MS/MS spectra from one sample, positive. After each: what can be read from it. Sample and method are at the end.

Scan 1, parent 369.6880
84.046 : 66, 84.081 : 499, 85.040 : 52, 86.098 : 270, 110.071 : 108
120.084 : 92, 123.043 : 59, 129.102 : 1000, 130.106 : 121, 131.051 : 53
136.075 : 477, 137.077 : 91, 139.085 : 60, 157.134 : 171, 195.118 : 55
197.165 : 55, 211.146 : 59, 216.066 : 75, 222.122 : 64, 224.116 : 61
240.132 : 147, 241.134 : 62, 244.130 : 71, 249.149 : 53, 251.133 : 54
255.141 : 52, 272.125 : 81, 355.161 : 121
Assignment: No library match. No confident formula. Small ions: 110.071 C5H8N3+, 85.040 C3H5N2O+, 84.081 C5H10N+. Observed at 95 s.

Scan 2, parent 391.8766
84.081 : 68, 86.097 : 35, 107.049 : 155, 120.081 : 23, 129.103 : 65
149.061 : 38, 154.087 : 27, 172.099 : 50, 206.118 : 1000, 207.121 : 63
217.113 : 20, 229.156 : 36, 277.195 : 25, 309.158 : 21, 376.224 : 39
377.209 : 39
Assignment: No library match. No confident formula. Small ions: 84.081 C5H10N+. Observed at 110 s.

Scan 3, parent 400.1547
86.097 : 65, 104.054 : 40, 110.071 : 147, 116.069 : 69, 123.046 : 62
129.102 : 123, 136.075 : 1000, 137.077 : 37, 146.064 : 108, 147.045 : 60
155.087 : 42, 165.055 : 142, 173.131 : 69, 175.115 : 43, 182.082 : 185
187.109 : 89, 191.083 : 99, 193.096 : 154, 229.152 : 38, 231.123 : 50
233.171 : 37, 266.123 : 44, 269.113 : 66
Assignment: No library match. Formula candidates: C17H26N3O6S+ 0.15. Small ions: 110.071 C5H8N3+, 86.097 C5H12N+. Observed at 115 s.

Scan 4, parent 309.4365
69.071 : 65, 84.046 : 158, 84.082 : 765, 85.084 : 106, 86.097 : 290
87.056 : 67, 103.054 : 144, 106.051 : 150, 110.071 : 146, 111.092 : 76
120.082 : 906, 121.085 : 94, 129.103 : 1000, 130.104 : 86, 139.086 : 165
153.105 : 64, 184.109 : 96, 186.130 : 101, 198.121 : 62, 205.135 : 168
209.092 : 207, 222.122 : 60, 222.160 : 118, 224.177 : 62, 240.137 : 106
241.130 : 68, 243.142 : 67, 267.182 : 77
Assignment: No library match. No confident formula. Small ions: 106.051 C3H8NO3+, 103.054 C8H7+, 87.056 C3H7N2O+, 86.097 C5H12N+, 84.082 C5H10N+, 69.071 C5H9+. Observed at 126 s.

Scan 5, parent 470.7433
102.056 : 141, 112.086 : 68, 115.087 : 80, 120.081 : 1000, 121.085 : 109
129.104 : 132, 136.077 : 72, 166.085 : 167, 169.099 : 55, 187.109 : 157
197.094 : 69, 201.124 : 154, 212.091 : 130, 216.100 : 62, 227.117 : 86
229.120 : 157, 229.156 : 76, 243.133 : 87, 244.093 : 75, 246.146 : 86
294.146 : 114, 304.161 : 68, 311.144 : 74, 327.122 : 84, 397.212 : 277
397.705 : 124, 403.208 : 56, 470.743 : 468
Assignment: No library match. No confident formula. Small ions: 115.087 C5H11N2O+, 102.056 C4H8NO2+. Observed at 128 s.

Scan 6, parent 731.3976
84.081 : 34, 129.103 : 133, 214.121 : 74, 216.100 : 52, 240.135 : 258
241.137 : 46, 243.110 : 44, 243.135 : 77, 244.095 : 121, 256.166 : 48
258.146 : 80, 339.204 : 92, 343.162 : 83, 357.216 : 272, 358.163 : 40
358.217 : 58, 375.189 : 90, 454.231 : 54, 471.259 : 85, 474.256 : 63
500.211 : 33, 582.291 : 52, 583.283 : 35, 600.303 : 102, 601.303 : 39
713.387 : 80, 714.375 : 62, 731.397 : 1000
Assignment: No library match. Formula candidates: C35H59N2O14+ 0.12. Mass differences fit NH3 to 714.375, H2O to 713.387. Small ions: 84.081 C5H10N+. Observed at 131 s.

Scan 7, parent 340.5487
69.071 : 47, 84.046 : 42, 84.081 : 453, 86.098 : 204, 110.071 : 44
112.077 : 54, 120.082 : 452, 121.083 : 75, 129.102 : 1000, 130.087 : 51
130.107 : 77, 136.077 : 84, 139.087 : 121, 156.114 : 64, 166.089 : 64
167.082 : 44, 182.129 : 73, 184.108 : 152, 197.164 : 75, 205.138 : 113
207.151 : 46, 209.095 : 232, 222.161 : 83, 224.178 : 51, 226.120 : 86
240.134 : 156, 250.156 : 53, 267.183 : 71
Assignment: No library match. No confident formula. Small ions: 130.087 C6H12NO2+, 86.098 C5H12N+, 84.081 C5H10N+. Observed at 132 s.

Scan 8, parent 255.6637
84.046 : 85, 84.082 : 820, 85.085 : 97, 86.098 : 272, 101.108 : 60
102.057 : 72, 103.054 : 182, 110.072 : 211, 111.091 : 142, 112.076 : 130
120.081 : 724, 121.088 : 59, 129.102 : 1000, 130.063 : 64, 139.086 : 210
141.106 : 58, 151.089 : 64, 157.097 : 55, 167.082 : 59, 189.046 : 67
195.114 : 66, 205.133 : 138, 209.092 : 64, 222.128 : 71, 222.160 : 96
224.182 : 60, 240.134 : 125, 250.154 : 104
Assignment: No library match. No confident formula. Observed at 133 s.

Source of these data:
Source: Mus musculus
Instrument: impact
Run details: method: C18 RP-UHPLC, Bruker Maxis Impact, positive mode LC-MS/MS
Tags: GNPS, Metabolomics, mus musculus
